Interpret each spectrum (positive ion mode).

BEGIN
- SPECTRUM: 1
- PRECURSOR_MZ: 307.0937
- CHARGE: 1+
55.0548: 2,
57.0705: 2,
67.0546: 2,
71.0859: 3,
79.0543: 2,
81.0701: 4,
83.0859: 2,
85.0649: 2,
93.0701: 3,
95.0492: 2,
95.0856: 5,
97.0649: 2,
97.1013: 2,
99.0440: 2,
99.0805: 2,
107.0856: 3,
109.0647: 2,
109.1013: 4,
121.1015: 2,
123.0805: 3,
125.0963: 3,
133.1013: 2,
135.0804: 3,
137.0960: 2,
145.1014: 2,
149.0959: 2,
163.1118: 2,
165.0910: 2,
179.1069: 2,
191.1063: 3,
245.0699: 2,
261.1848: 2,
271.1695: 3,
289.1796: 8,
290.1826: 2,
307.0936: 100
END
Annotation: Likely formula C17H16O4 ([M+Na]+, ion C17H16NaO4+). Retention time: 216 s.
Assigned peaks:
307.0936 = precursor
165.0910 = C10H13O2+
149.0959 = C10H13O+
145.1014 = C11H13+
137.0960 = C9H13O+
135.0804 = C9H11O+
133.1013 = C10H13+
123.0805 = C8H11O+
121.1015 = C9H13+
109.0647 = C7H9O+
107.0856 = C8H11+
99.0805 = C6H11O+
99.0440 = C5H7O2+
97.0649 = C6H9O+
95.0856 = C7H11+
95.0492 = C6H7O+
93.0701 = C7H9+
85.0649 = C5H9O+
83.0859 = C6H11+
81.0701 = C6H9+
79.0543 = C6H7+
71.0859 = C5H11+
67.0546 = C5H7+
57.0705 = C4H9+
55.0548 = C4H7+

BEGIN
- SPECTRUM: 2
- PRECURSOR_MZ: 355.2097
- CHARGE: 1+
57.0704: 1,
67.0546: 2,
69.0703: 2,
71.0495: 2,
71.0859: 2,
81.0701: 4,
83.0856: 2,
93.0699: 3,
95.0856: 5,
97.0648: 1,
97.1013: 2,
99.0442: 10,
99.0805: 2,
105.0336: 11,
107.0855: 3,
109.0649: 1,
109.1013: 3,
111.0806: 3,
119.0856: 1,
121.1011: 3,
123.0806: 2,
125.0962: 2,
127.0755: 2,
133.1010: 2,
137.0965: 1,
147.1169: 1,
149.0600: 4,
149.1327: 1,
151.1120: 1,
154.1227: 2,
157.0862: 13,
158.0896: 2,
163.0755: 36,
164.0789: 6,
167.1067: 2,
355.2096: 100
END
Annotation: Small ions: 121.1011 C9H13+, 109.1013 C8H13+, 107.0855 C8H11+, 95.0856 C7H11+, 93.0699 C7H9+, 83.0856 C6H11+, 81.0701 C6H9+, 71.0859 C5H11+, 69.0703 C5H9+, 67.0546 C5H7+. Ranked ion formulas (unconfirmed): C19H31O6+ 0.21. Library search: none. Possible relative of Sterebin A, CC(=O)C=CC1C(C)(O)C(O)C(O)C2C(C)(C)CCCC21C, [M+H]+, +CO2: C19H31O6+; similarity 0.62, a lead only. Retention time: 216 s.

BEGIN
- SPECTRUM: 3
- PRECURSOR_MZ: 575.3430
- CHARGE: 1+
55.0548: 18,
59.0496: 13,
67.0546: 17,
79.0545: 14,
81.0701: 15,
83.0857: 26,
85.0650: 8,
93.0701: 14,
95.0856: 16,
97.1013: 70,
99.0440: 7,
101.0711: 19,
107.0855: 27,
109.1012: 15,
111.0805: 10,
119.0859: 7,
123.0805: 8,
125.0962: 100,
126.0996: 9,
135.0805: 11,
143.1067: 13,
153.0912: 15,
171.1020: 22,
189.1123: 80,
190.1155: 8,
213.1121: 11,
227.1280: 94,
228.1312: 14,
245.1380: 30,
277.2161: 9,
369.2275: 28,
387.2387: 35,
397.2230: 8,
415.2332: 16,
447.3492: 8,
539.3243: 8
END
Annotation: Ion formula probably C29H51O11+. Retention time: 217 s.
Assigned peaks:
539.3243 = C29H47O9+ (2 H2O lost)
415.2332 = C21H35O8+
397.2230 = C21H33O7+
387.2387 = C20H35O7+
369.2275 = C20H33O6+
277.2161 = C18H29O2+
245.1380 = C12H21O5+
227.1280 = C12H19O4+
213.1121 = C11H17O4+
189.1123 = C9H17O4+
171.1020 = C9H15O3+
153.0912 = C9H13O2+
143.1067 = C8H15O2+
135.0805 = C9H11O+
125.0962 = C8H13O+
123.0805 = C8H11O+
119.0859 = C9H11+
111.0805 = C7H11O+
109.1012 = C8H13+
107.0855 = C8H11+
99.0440 = C5H7O2+
97.1013 = C7H13+
95.0856 = C7H11+
93.0701 = C7H9+
85.0650 = C5H9O+
83.0857 = C6H11+
81.0701 = C6H9+
79.0545 = C6H7+
67.0546 = C5H7+
59.0496 = C3H7O+
55.0548 = C4H7+

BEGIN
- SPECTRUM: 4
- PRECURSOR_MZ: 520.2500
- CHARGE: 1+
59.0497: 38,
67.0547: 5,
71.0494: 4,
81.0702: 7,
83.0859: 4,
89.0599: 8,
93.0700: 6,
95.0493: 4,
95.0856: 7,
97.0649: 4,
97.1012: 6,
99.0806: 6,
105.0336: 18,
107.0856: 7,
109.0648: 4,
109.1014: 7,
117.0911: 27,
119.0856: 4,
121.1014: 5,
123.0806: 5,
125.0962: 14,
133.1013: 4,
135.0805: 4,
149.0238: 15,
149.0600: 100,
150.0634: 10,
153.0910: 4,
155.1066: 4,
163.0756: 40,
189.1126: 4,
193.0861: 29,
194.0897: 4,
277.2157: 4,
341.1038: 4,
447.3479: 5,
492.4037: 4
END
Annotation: Ion formula probably C27H38NO9+. Retention time: 217 s.
Assigned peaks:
193.0861 = C11H13O3+
189.1126 = C9H17O4+
163.0756 = C10H11O2+
155.1066 = C9H15O2+
149.0600 = C9H9O2+
149.0238 = C8H5O3+
135.0805 = C9H11O+
133.1013 = C10H13+
125.0962 = C8H13O+
123.0806 = C8H11O+
121.1014 = C9H13+
117.0911 = C6H13O2+
109.1014 = C8H13+
107.0856 = C8H11+
105.0336 = C7H5O+
99.0806 = C6H11O+
97.1012 = C7H13+
95.0856 = C7H11+
93.0700 = C7H9+
89.0599 = C4H9O2+
83.0859 = C6H11+
81.0702 = C6H9+
71.0494 = C4H7O+
67.0547 = C5H7+
59.0497 = C3H7O+

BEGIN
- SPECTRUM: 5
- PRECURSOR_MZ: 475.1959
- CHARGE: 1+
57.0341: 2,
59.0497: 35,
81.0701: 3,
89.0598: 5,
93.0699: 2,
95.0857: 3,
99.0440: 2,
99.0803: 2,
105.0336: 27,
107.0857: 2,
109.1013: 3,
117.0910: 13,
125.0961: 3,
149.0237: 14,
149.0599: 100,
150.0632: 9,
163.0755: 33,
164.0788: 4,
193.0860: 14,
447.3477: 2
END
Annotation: [M+H]+ of C25H30O9; a weak lead is O=C(OCCOCCOCCOCCOCCOC(=O)c1ccccc1)C(=O)c1ccccc1 or something close to it. Retention time: 217 s.
Chance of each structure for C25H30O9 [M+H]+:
O=C(OCCOCCOCCOCCOCCOC(=O)c1ccccc1)C(=O)c1ccccc1 (0.16)
other (0.84)
Assigned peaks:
193.0860 = C11H13O3+
163.0755 = C10H11O2+
149.0599 = C9H9O2+
149.0237 = C8H5O3+
117.0910 = C6H13O2+
105.0336 = C7H5O+
89.0598 = C4H9O2+
59.0497 = C3H7O+

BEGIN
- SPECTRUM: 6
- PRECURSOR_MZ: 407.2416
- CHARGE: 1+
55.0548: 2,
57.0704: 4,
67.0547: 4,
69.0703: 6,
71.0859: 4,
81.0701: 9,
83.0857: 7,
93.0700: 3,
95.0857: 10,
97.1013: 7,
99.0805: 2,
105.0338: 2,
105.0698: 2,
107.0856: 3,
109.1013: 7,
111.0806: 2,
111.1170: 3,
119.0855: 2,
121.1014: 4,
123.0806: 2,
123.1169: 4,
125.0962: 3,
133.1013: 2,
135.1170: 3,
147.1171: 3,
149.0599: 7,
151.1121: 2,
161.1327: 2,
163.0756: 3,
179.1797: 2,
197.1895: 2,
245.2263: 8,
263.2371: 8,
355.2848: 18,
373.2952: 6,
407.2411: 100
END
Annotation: Small ions: 161.1327 C12H17+, 151.1121 C10H15O+, 147.1171 C11H15+, 135.1170 C10H15+, 133.1013 C10H13+, 123.1169 C9H15+, 121.1014 C9H13+, 119.0855 C9H11+, 111.1170 C8H15+, 109.1013 C8H13+, 107.0856 C8H11+, 105.0698 C8H9+, 97.1013 C7H13+, 95.0857 C7H11+, 93.0700 C7H9+, 83.0857 C6H11+, 81.0701 C6H9+, 71.0859 C5H11+, 69.0703 C5H9+, 67.0547 C5H7+, 57.0704 C4H9+, 55.0548 C4H7+. Formula: undetermined. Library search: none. Retention time: 218 s.

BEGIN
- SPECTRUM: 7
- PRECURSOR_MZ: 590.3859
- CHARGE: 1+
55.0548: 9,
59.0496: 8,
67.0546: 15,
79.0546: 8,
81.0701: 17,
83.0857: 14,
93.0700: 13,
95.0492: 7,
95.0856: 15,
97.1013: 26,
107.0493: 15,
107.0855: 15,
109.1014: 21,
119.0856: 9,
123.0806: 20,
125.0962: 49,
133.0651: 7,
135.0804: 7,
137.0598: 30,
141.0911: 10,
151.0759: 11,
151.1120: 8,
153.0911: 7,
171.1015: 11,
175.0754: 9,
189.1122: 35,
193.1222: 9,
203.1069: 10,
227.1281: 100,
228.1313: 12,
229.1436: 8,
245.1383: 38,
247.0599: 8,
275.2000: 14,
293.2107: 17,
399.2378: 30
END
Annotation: Small ions: 151.1120 C10H15O+, 119.0856 C9H11+, 109.1014 C8H13+, 107.0855 C8H11+, 97.1013 C7H13+, 95.0856 C7H11+, 93.0700 C7H9+, 83.0857 C6H11+, 81.0701 C6H9+, 79.0546 C6H7+, 67.0546 C5H7+, 59.0496 C3H7O+, 55.0548 C4H7+. Formula: undetermined. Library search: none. Retention time: 218 s.

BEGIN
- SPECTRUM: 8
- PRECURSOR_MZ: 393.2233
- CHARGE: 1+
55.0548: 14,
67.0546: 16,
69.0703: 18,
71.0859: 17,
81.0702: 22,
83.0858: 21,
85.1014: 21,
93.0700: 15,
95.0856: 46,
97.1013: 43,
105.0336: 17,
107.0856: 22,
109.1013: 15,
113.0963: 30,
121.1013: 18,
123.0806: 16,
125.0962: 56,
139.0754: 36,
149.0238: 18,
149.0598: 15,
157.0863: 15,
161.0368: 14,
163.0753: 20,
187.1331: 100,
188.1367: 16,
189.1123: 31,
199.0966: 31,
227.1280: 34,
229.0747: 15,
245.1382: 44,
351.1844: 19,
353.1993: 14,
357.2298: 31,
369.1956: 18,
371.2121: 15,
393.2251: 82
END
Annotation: Ion formula probably C20H34NaO6+. Another ion of the same compound would help confirm this. Retention time: 218 s.
Assigned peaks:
393.2251 = precursor
245.1382 = C12H21O5+
227.1280 = C12H19O4+
199.0966 = C10H15O4+
189.1123 = C9H17O4+
187.1331 = C10H19O3+
163.0753 = C10H11O2+
157.0863 = C8H13O3+
149.0598 = C9H9O2+
149.0238 = C8H5O3+
139.0754 = C8H11O2+
125.0962 = C8H13O+
123.0806 = C8H11O+
121.1013 = C9H13+
113.0963 = C7H13O+
109.1013 = C8H13+
107.0856 = C8H11+
105.0336 = C7H5O+
97.1013 = C7H13+
95.0856 = C7H11+
93.0700 = C7H9+
85.1014 = C6H13+
83.0858 = C6H11+
81.0702 = C6H9+
71.0859 = C5H11+
69.0703 = C5H9+
67.0546 = C5H7+
55.0548 = C4H7+

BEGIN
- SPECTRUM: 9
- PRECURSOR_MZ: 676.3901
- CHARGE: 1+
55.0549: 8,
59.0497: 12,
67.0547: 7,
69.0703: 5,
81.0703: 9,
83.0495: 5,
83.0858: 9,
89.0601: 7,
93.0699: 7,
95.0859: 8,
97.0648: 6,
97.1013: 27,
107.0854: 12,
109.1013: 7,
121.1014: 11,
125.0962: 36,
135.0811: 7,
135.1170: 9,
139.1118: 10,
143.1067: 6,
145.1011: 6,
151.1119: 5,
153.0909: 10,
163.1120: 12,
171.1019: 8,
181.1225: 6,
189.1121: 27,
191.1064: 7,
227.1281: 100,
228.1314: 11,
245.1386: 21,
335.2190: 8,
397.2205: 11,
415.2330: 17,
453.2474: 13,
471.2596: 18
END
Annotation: Small ions: 145.1011 C11H13+, 135.1170 C10H15+, 135.0811 C9H11O+, 121.1014 C9H13+, 109.1013 C8H13+, 107.0854 C8H11+, 97.1013 C7H13+, 95.0859 C7H11+, 93.0699 C7H9+, 89.0601 C4H9O2+, 83.0858 C6H11+, 83.0495 C5H7O+, 81.0703 C6H9+, 69.0703 C5H9+, 67.0547 C5H7+, 59.0497 C3H7O+, 55.0549 C4H7+. Ranked ion formulas (unconfirmed): C33H58NO13+ 0.37. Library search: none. Retention time: 218 s.

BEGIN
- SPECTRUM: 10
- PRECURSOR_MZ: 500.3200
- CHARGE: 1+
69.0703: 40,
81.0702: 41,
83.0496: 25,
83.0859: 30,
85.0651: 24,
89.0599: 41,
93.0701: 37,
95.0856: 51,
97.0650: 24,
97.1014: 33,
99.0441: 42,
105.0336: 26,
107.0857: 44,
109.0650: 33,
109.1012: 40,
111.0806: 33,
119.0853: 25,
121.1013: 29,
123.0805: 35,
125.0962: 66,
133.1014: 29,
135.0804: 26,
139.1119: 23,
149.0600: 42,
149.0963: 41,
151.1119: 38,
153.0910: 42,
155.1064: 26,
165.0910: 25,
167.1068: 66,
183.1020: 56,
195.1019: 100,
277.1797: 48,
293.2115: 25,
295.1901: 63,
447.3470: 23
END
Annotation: Likely formula C26H42O8 ([M+NH4]+, ion C26H46NO8+). A better scan would help confirm this. Retention time: 219 s.
Assigned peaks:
295.1901 = C17H27O4+
293.2115 = C18H29O3+
277.1797 = C17H25O3+
195.1019 = C11H15O3+
183.1020 = C10H15O3+
167.1068 = C10H15O2+
165.0910 = C10H13O2+
155.1064 = C9H15O2+
153.0910 = C9H13O2+
151.1119 = C10H15O+
149.0963 = C10H13O+
149.0600 = C9H9O2+
139.1119 = C9H15O+
135.0804 = C9H11O+
133.1014 = C10H13+
125.0962 = C8H13O+
123.0805 = C8H11O+
121.1013 = C9H13+
119.0853 = C9H11+
111.0806 = C7H11O+
109.1012 = C8H13+
109.0650 = C7H9O+
107.0857 = C8H11+
105.0336 = C7H5O+
99.0441 = C5H7O2+
97.1014 = C7H13+
97.0650 = C6H9O+
95.0856 = C7H11+
93.0701 = C7H9+
89.0599 = C4H9O2+
85.0651 = C5H9O+
83.0859 = C6H11+
83.0496 = C5H7O+
81.0702 = C6H9+
69.0703 = C5H9+

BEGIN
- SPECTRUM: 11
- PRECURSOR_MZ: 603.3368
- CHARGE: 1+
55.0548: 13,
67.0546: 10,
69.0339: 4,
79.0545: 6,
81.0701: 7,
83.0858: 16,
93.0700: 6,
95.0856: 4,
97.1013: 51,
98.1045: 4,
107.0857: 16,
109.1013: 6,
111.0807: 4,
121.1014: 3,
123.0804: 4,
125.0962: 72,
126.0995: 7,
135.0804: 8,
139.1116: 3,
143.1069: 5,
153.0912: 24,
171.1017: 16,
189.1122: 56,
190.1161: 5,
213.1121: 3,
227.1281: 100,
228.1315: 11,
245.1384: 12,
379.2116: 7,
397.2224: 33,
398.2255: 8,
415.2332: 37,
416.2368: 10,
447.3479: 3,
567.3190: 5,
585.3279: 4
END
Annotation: Ion formula probably C30H51O12+. Retention time: 219 s.
Assigned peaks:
567.3190 = C30H47O10+ (2 H2O lost)
415.2332 = C21H35O8+
397.2224 = C21H33O7+
379.2116 = C21H31O6+
245.1384 = C12H21O5+
227.1281 = C12H19O4+
189.1122 = C9H17O4+
171.1017 = C9H15O3+
153.0912 = C9H13O2+
143.1069 = C8H15O2+
135.0804 = C9H11O+
125.0962 = C8H13O+
123.0804 = C8H11O+
111.0807 = C7H11O+
109.1013 = C8H13+
107.0857 = C8H11+
97.1013 = C7H13+
93.0700 = C7H9+
83.0858 = C6H11+
81.0701 = C6H9+
79.0545 = C6H7+
69.0339 = C4H5O+
67.0546 = C5H7+
55.0548 = C4H7+

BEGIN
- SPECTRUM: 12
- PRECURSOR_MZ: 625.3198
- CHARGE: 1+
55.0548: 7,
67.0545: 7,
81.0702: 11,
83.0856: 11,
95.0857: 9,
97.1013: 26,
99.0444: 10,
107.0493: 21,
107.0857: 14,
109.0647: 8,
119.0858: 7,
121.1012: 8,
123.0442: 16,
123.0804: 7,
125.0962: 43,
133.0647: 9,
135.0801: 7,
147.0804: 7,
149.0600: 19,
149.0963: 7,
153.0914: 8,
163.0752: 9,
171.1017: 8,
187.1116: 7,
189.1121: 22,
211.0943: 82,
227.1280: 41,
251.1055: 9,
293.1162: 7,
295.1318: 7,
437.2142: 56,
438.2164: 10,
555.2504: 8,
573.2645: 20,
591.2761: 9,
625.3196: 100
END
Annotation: Ion formula probably C30H50NaO12+. Retention time: 219 s.
Assigned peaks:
625.3196 = precursor
437.2142 = C21H34NaO8+
227.1280 = C12H19O4+
211.0943 = C9H16NaO4+
189.1121 = C9H17O4+
187.1116 = C13H15O+
171.1017 = C9H15O3+
163.0752 = C10H11O2+
153.0914 = C9H13O2+
149.0963 = C10H13O+
149.0600 = C9H9O2+
147.0804 = C10H11O+
135.0801 = C9H11O+
133.0647 = C9H9O+
125.0962 = C8H13O+
123.0804 = C8H11O+
123.0442 = C7H7O2+
121.1012 = C9H13+
119.0858 = C9H11+
109.0647 = C7H9O+
107.0857 = C8H11+
107.0493 = C7H7O+
99.0444 = C5H7O2+
97.1013 = C7H13+
95.0857 = C7H11+
83.0856 = C6H11+
81.0702 = C6H9+
67.0545 = C5H7+
55.0548 = C4H7+

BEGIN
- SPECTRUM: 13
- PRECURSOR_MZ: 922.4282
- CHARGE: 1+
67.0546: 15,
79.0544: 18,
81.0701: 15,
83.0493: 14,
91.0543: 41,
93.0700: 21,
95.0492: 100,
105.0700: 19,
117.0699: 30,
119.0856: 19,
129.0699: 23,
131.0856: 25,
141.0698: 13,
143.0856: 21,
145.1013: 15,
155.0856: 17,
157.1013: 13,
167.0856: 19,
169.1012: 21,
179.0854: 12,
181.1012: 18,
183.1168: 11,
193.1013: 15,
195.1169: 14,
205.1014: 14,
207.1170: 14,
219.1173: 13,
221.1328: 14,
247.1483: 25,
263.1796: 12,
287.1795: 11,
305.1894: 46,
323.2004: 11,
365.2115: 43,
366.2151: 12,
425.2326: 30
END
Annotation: Small ions: 169.1012 C13H13+, 157.1013 C12H13+, 155.0856 C12H11+, 145.1013 C11H13+, 143.0856 C11H11+, 141.0698 C11H9+, 131.0856 C10H11+, 129.0699 C10H9+, 119.0856 C9H11+, 117.0699 C9H9+, 105.0700 C8H9+, 93.0700 C7H9+, 91.0543 C7H7+, 81.0701 C6H9+, 79.0544 C6H7+, 67.0546 C5H7+. Formula: undetermined. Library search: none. Retention time: 220 s.

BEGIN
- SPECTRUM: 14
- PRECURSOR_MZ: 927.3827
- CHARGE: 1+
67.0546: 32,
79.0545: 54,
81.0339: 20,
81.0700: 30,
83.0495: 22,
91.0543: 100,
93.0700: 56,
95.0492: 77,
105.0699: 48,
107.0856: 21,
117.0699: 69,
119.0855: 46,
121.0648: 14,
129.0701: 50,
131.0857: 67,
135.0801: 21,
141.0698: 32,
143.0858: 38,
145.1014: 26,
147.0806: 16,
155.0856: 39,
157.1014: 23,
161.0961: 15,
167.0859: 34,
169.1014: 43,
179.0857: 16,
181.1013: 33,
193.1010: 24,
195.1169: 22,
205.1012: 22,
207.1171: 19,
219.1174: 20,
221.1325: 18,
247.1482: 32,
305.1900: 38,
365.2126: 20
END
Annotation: Small ions: 169.1014 C13H13+, 157.1014 C12H13+, 155.0856 C12H11+, 145.1014 C11H13+, 143.0858 C11H11+, 141.0698 C11H9+, 131.0857 C10H11+, 129.0701 C10H9+, 119.0855 C9H11+, 117.0699 C9H9+, 107.0856 C8H11+, 105.0699 C8H9+, 93.0700 C7H9+, 91.0543 C7H7+, 83.0495 C5H7O+, 81.0700 C6H9+, 81.0339 C5H5O+, 79.0545 C6H7+, 67.0546 C5H7+. Formula: undetermined. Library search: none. Retention time: 220 s.

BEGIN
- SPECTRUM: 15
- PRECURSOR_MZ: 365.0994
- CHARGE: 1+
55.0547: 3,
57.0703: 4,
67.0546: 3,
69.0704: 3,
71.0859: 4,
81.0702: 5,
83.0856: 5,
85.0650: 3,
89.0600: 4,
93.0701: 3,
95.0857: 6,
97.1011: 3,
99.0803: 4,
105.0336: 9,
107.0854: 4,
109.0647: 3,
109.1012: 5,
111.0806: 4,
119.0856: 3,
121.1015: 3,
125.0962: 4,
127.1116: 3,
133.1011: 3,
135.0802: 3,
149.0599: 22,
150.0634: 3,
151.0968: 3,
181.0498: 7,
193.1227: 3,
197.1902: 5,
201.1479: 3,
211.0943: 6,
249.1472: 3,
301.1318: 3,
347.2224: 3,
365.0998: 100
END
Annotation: Ion formula probably C19H18NaO6+. Retention time: 220 s.
Chance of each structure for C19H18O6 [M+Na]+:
2-[2-(2-oxo-2-phenylacetyl)oxyethoxy]ethyl benzoate, O=C(OCCOCCOC(=O)c1ccccc1)C(=O)c1ccccc1 (0.16)
other (0.84)
Assigned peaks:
365.0998 = precursor
181.0498 = C9H9O4+
149.0599 = C9H9O2+
135.0802 = C9H11O+
133.1011 = C10H13+
125.0962 = C8H13O+
121.1015 = C9H13+
119.0856 = C9H11+
111.0806 = C7H11O+
109.1012 = C8H13+
109.0647 = C7H9O+
107.0854 = C8H11+
105.0336 = C7H5O+
99.0803 = C6H11O+
97.1011 = C7H13+
95.0857 = C7H11+
93.0701 = C7H9+
89.0600 = C4H9O2+
85.0650 = C5H9O+
83.0856 = C6H11+
81.0702 = C6H9+
71.0859 = C5H11+
69.0704 = C5H9+
67.0546 = C5H7+
57.0703 = C4H9+
55.0547 = C4H7+

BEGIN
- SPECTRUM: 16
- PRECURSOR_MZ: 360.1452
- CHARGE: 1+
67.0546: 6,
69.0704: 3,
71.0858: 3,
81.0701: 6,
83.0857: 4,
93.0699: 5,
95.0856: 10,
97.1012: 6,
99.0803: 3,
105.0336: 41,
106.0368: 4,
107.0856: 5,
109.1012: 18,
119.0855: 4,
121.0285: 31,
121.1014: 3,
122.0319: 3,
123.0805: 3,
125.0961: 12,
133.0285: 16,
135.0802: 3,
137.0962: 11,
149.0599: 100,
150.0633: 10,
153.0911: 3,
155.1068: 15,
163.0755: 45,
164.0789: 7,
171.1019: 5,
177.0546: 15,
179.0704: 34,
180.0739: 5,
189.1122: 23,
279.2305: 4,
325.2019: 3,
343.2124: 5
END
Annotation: Likely formula C19H18O6 ([M+NH4]+, ion C19H22NO6+). Retention time: 221 s.
Chance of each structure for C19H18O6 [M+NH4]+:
2-[2-(2-oxo-2-phenylacetyl)oxyethoxy]ethyl benzoate, O=C(OCCOCCOC(=O)c1ccccc1)C(=O)c1ccccc1 (0.13)
other (0.87)
Assigned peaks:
189.1122 = C9H17O4+
179.0704 = C10H11O3+
177.0546 = C10H9O3+
171.1019 = C9H15O3+
163.0755 = C10H11O2+
155.1068 = C9H15O2+
149.0599 = C9H9O2+
137.0962 = C9H13O+
133.0285 = C8H5O2+
125.0961 = C8H13O+
121.0285 = C7H5O2+
109.1012 = C8H13+
107.0856 = C8H11+
105.0336 = C7H5O+
97.1012 = C7H13+
95.0856 = C7H11+
93.0699 = C7H9+
81.0701 = C6H9+
67.0546 = C5H7+

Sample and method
Species: Homo sapiens
MS platform: Q Exactive
Time: day 2
Extract: ethanol-water (9:1)
Method: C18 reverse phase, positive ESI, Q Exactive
Material: arm skin swab
